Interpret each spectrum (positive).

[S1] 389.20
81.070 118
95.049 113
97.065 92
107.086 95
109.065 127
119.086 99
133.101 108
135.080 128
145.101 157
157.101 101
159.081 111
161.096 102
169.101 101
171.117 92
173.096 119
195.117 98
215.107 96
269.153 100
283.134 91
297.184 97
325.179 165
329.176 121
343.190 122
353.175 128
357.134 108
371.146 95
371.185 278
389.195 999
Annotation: Small ions: 171.117 C13H15+, 169.101 C13H13+, 157.101 C12H13+, 145.101 C11H13+, 135.080 C9H11O+, 133.101 C10H13+, 119.086 C9H11+, 109.065 C7H9O+, 107.086 C8H11+, 97.065 C6H9O+, 95.049 C6H7O+, 81.070 C6H9+. Retention 457 s.

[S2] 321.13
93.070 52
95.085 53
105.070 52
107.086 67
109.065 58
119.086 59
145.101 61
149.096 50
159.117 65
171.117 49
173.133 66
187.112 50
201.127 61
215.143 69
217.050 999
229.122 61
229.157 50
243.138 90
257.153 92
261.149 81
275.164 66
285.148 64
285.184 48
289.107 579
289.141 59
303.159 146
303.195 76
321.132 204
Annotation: Small ions: 159.117 C12H15+, 145.101 C11H13+, 119.086 C9H11+, 109.065 C7H9O+, 107.086 C8H11+, 105.070 C8H9+, 95.085 C7H11+, 93.070 C7H9+. Retention 459 s.

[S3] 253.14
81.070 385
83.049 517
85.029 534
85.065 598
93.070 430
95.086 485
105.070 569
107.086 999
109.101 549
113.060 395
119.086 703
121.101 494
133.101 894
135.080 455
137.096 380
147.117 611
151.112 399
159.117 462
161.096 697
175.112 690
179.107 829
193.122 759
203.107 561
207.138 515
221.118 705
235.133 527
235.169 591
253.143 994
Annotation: Small ions: 113.060 C6H9O2+, 109.101 C8H13+, 95.086 C7H11+, 85.065 C5H9O+, 85.029 C4H5O2+, 83.049 C5H7O+, 81.070 C6H9+. Retention 499 s.

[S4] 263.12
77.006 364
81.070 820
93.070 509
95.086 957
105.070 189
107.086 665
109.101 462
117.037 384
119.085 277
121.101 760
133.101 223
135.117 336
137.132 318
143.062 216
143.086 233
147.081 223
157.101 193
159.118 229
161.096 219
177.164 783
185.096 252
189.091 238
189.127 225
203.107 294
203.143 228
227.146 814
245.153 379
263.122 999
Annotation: Small ions: 157.101 C12H13+, 143.086 C11H11+, 137.132 C10H17+, 135.117 C10H15+, 133.101 C10H13+, 121.101 C9H13+, 119.085 C9H11+, 109.101 C8H13+, 107.086 C8H11+, 105.070 C8H9+, 95.086 C7H11+, 93.070 C7H9+, 81.070 C6H9+. Retention 527 s.

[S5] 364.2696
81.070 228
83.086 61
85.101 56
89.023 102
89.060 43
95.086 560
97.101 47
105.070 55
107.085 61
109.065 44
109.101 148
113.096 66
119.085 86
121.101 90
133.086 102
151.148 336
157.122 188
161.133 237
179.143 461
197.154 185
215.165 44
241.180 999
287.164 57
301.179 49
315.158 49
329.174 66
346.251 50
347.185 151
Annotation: Small ions: 161.133 C12H17+, 157.122 C9H17O2+, 151.148 C11H19+, 133.086 C6H13O3+, 121.101 C9H13+, 119.085 C9H11+, 113.096 C7H13O+, 109.101 C8H13+, 107.085 C8H11+, 105.070 C8H9+, 95.086 C7H11+, 89.023 C3H5O3+, 85.101 C6H13+, 83.086 C6H11+, 81.070 C6H9+. Retention 555 s.

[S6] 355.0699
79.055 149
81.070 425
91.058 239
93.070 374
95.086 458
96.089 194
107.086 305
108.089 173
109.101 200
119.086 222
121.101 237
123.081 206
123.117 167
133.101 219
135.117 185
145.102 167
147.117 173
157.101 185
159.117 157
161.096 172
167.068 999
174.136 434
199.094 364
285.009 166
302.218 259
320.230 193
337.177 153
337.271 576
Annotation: Small ions: 147.117 C11H15+, 145.102 C11H13+, 135.117 C10H15+, 133.101 C10H13+, 123.117 C9H15+, 123.081 C8H11O+, 121.101 C9H13+, 119.086 C9H11+, 109.101 C8H13+, 107.086 C8H11+, 95.086 C7H11+, 93.070 C7H9+, 81.070 C6H9+, 79.055 C6H7+. Retention 577 s.

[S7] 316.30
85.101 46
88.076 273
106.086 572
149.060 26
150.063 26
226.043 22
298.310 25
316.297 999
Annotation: Small ions: 106.086 C4H12NO2+, 88.076 C4H10NO+, 85.101 C6H13+. Retention 595 s.

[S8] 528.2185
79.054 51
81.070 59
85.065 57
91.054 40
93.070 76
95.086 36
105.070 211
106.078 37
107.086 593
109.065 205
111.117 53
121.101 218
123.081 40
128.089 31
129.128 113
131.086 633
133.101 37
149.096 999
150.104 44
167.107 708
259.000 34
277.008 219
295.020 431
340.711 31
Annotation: Small ions: 149.096 C10H13O+, 131.086 C10H11+, 129.128 C8H17O+, 121.101 C9H13+, 111.117 C8H15+, 109.065 C7H9O+, 107.086 C8H11+, 105.070 C8H9+, 93.070 C7H9+, 85.065 C5H9O+, 81.070 C6H9+, 79.054 C6H7+. Retention 677 s.

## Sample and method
Source given for the study: environmental samples
Acquired on: Q Exactive
Material: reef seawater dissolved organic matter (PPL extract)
Setting: coral reef, Moorea
Extract: solid-phase extraction (PPL)
Title: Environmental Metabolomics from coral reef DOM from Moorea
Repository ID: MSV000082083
